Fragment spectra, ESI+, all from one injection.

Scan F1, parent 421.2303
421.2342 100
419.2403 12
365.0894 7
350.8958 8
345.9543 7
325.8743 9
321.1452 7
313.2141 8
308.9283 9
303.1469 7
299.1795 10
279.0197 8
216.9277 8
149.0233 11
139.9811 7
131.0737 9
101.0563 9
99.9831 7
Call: Best ion formula, uncertain: C18H39NaO7P+. This scan alone may not settle the call. tR 5.6 min.

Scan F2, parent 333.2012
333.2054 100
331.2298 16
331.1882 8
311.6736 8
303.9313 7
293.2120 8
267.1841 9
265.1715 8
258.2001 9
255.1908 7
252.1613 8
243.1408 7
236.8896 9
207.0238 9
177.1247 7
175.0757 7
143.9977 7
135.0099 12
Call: Best ion formula, uncertain: C18H30NaO4+. This scan alone may not settle the call. tR 5.9 min.

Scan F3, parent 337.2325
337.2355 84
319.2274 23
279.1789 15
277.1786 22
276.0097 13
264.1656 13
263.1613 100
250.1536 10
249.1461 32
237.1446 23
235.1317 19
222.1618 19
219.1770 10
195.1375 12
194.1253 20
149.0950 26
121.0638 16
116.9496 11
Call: Best ion formula, uncertain: C18H34NaO4+. This scan alone may not settle the call. tR 7.3 min.
Fragment ions: 337.2355 C18H34NaO4+ precursor | 319.2274 C18H32NaO3+ | 277.1786 C15H26NaO3+ | 263.1613 C14H24NaO3+ | 249.1461 C13H22NaO3+ | 237.1446 C12H22NaO3+ | 235.1317 C12H20NaO3+

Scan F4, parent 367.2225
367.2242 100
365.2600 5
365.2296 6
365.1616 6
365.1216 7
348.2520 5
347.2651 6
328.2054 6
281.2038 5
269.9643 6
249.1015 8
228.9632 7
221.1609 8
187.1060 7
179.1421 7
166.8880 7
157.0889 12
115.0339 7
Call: Best ion formula, uncertain: C22H32NaO3+. This ion alone may not settle the call. tR 7.4 min.

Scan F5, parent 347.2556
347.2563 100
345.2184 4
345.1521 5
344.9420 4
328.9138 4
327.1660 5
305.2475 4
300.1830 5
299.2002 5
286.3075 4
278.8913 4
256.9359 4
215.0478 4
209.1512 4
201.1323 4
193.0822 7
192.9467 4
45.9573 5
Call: Best ion formula, uncertain: C22H35O3+. This ion alone may not settle the call. tR 7.7 min.

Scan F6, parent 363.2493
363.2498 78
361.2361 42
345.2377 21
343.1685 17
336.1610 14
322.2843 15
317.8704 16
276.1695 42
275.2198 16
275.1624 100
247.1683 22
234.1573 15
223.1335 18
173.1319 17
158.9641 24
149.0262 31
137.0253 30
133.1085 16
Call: Composition C20H36NaO4+; not identified further. This scan alone may not settle the call. tR 7.9 min.

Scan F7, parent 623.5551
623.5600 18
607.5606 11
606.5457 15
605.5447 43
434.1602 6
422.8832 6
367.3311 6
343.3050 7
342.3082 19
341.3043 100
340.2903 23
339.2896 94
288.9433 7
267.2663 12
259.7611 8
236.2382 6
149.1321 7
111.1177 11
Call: Ion C39H75O5+, likely [M+H]+ of C39H74O5; structure open. Class: Glycerolipids. tR 8.3 min.
Fragment ions: 623.5600 C39H75O5+ precursor | 605.5447 C39H73O4+ | 341.3043 C21H41O3+ | 339.2896 C21H39O3+ | 267.2663 C18H35O+ | 149.1321 C11H17+ | 111.1177 C8H15+

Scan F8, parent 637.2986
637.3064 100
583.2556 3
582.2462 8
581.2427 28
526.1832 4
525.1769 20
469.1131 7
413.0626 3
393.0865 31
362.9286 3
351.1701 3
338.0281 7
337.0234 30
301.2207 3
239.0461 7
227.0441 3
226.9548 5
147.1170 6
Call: Best ion formula, uncertain: C33H51O8P2+. tR 8.5 min.
Possible structures for C33H50O8P2 [M+H]+ (probability): CC(C)(C)c1ccc(OP2(=O)OCC3(CO2)COP(=O)(Oc2ccc(C(C)(C)C)cc2C(C)(C)C)OC3)c(C(C)(C)C)c1, p=47% | other, p=53%
Fragment ions: 637.3064 C33H51O8P2+ precursor | 583.2556 C29H45O8P2+ | 581.2427 C29H43O8P2+ | 525.1769 C25H35O8P2+ | 469.1131 C21H27O8P2+ | 393.0865 C15H23O8P2+ | 227.0441 C10H12O4P+ | 147.1170 C11H15+

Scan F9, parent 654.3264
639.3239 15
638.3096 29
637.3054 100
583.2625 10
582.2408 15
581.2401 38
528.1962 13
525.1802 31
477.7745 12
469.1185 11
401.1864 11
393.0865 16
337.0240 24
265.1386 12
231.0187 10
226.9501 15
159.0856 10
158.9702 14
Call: Best ion formula, uncertain: C33H54NO8P2+. The call may need more than this one scan. tR 8.5 min.
Possible structures for C33H50O8P2 [M+NH4]+ (probability): CC(C)(C)c1ccc(OP2(=O)OCC3(CO2)COP(=O)(Oc2ccc(C(C)(C)C)cc2C(C)(C)C)OC3)c(C(C)(C)C)c1, p=25% | other, p=75%
Fragment ions: 637.3054 C33H51O8P2+ | 583.2625 C29H45O8P2+ | 581.2401 C29H43O8P2+ | 528.1962 C24H36NO8P2+ | 525.1802 C25H35O8P2+ | 469.1185 C21H27O8P2+ | 393.0865 C15H23O8P2+

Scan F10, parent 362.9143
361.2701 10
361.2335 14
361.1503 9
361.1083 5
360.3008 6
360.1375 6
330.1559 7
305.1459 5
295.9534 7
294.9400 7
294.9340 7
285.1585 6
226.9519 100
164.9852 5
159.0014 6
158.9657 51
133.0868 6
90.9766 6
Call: Reads as inorganic or metal-containing ion. tR 10.5 min.

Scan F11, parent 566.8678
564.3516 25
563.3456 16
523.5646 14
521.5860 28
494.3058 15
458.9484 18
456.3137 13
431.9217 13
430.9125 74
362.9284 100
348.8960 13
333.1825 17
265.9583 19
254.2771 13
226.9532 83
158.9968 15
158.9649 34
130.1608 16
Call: Reads as inorganic or metal-containing ion. This scan alone may not settle the call. tR 11.0 min.

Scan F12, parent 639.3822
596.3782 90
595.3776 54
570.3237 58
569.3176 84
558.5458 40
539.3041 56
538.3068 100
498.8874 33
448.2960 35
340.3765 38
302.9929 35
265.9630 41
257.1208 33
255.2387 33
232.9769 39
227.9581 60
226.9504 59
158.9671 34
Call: Best ion formula, uncertain: C36H56NaO8+. This scan alone may not settle the call. tR 11.1 min.

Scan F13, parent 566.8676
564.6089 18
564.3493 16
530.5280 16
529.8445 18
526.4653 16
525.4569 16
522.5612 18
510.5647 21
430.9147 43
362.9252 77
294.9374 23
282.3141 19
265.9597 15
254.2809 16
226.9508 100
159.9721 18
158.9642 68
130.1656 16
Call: Reads as inorganic or metal-containing ion. This scan alone may not settle the call. tR 11.5 min.

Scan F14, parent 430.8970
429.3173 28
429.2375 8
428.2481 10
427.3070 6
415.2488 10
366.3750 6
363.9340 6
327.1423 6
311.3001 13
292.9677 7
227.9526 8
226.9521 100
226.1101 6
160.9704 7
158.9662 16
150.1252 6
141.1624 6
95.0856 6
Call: Reads as inorganic or metal-containing ion. This scan alone may not settle the call. tR 11.8 min.

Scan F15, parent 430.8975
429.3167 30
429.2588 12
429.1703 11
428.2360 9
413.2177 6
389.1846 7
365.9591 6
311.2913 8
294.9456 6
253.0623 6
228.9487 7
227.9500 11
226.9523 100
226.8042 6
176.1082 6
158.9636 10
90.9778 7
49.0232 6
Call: Reads as inorganic or metal-containing ion. This scan alone may not settle the call. tR 12.3 min.

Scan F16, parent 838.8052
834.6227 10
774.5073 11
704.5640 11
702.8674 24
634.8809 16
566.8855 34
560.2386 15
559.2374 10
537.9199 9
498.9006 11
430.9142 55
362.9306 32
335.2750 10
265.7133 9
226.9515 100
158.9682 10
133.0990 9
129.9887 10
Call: Likely salt cluster ion: C9H11N2O25Na11K+. This scan alone may not settle the call. tR 12.4 min.

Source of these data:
Sample origin: Cyanobacteria
Instrument: maXis
Preparation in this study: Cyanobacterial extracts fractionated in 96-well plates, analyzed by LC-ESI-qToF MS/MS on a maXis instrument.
Method: LC-ESI-qToF MS/MS, maXis
Title: Cyanobacteria
